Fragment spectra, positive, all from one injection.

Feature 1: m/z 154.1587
(84.081, 24)
(98.096, 999) C6H12N+ (loss of C4H8)
(126.055, 44)
(126.091, 24)
(136.039, 20)
(136.076, 39)
(154.159, 124) C10H20N+ precursor
Identity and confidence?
Likely formula C10H19N ([M+H]+, ion C10H20N+). Retention 0.7 min.

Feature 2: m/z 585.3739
(81.070, 39)
(84.081, 184) C5H10N+
(86.060, 58) C4H8NO+
(86.096, 79) C5H12N+
(102.091, 999) C5H12NO+
(110.071, 34)
(115.086, 35)
(123.117, 188) C9H15+
(127.087, 38)
(128.107, 42) C7H14NO+
(129.102, 20)
(143.081, 33)
(145.049, 94) C6H9O4+
(155.082, 42) C7H11N2O2+
(166.159, 38)
(169.133, 36)
(171.076, 38)
(184.170, 56) C11H22NO+
(202.107, 507) C9H16NO4+
(284.185, 165) C15H26NO4+
(302.196, 38)
(335.133, 38)
(385.271, 96)
(402.213, 53) C19H32NO8+
(485.357, 36)
(521.213, 46)
(585.375, 865) C30H53N2O9+ precursor
Best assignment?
Best ion formula, uncertain: C30H53N2O9+. Retention 1.8 min.
Structure candidates for C30H52N2O9 [M+H]+, most likely first: 10% CC1(C)CC(OC(=O)CCC(=O)OC2CC(C)(C)N(CCOC(=O)CCC(=O)O)C(C)(C)C2)CC(C)(C)N1CCO (in silico); 90% not listed

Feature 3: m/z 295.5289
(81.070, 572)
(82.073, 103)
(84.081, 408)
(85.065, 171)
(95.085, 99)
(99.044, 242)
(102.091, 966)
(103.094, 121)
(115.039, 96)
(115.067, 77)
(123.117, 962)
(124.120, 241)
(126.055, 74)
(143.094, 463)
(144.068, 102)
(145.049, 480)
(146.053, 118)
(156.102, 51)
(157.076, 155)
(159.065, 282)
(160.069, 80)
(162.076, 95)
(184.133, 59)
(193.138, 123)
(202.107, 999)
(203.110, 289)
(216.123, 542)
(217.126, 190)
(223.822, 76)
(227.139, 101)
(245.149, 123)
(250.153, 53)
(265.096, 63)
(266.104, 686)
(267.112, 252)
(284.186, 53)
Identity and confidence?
Fragments with one fitting formula: 95.085 C7H11+, 85.065 C5H9O+, 84.081 C5H10N+, 81.070 C6H9+. Possible markers: 84.081 (lysine or pipecolate immonium). Retention 2.2 min.

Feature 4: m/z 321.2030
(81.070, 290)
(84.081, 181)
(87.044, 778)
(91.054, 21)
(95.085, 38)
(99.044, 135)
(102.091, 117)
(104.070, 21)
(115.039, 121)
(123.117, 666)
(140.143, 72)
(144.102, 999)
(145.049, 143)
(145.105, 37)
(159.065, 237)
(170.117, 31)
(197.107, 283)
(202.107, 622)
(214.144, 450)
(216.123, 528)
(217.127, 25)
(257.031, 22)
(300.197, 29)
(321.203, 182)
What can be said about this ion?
Fragments with one fitting formula: 159.065 C7H11O4+, 144.102 C7H14NO2+, 140.143 C9H18N+, 123.117 C9H15+, 115.039 C5H7O3+, 102.091 C5H12NO+, 99.044 C5H7O2+, 87.044 C4H7O2+, 84.081 C5H10N+, 81.070 C6H9+. Possible markers: 84.081 (lysine or pipecolate immonium). Retention 2.2 min.

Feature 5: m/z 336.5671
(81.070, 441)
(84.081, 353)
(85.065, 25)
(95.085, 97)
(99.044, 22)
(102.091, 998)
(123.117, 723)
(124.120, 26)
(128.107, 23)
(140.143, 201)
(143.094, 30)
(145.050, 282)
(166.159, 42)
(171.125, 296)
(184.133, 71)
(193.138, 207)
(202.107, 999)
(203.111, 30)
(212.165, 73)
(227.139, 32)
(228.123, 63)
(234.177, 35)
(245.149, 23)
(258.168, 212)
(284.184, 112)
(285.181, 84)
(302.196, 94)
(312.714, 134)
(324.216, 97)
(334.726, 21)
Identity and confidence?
Fragments with one fitting formula: 123.117 C9H15+, 102.091 C5H12NO+, 95.085 C7H11+, 84.081 C5H10N+, 81.070 C6H9+. Possible markers: 84.081 (lysine or pipecolate immonium). Retention 2.8 min.

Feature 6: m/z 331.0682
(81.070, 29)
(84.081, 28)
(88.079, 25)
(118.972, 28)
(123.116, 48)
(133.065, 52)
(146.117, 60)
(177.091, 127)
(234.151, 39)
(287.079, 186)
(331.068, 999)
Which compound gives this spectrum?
Composition C17H12N2NaO4+; not identified further. This ion alone may not settle the call. Retention 3.0 min.

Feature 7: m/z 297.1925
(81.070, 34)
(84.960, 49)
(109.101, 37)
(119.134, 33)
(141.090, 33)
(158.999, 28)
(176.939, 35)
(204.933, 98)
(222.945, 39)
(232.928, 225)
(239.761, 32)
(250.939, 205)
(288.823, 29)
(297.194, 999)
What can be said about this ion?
Fragments with one fitting formula: 109.101 C8H13+, 81.070 C6H9+. Retention 3.2 min.

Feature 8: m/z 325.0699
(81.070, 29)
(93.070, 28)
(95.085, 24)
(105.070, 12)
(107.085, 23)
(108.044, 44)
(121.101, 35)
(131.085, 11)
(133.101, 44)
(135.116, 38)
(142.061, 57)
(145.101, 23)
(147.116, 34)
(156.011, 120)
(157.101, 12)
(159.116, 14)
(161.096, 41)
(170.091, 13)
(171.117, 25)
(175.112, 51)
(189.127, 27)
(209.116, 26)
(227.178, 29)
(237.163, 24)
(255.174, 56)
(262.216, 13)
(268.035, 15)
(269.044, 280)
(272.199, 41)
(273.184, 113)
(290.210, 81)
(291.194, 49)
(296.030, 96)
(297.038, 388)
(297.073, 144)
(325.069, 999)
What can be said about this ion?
Best ion formula, uncertain: C18H13O6+. Retention 3.2 min.

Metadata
Source: Homo sapiens
MS platform: Q Exactive
Material: tooth powder
Extract: methanol-water (1:1)
Clinical group: no disease reported
Method: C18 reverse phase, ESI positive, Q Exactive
Dataset: phase2 1000 teeth
